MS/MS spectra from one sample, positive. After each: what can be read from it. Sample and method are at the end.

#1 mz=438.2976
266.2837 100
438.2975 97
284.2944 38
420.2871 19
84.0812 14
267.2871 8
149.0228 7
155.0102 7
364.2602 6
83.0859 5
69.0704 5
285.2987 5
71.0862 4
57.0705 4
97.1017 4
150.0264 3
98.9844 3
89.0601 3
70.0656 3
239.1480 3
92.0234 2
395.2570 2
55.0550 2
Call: The ion is C21H45NO6P+. RT = 271 s

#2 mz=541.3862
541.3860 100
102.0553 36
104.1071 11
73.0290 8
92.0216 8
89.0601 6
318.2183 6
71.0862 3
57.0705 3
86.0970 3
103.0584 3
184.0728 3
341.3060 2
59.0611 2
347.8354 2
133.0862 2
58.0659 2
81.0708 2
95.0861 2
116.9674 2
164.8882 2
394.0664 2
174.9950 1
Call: Small ions: 133.0862 C6H13O3+, 104.1071 C5H14NO+, 102.0553 C4H8NO2+, 89.0601 C4H9O2+, 86.0970 C5H12N+, 73.0290 C3H5O2+, 71.0862 C5H11+, 57.0705 C4H9+. Often a marker: 104.1071 (choline), 89.0601 (polyethylene glycol unit); isomers are possible. RT = 271 s

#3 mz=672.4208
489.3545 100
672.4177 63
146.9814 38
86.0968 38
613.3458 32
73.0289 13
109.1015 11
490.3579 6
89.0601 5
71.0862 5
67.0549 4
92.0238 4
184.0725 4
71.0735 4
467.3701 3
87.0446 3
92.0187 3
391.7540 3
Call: Small ions: 109.1015 C8H13+, 86.0968 C5H12N+, 73.0289 C3H5O2+. RT = 273 s

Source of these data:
Instrument: Q-Exactive MS
Study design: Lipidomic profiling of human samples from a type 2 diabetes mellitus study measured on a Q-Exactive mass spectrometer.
Run type: pooled QC
Title: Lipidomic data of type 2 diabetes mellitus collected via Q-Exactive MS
Keywords: metabolomics
MassIVE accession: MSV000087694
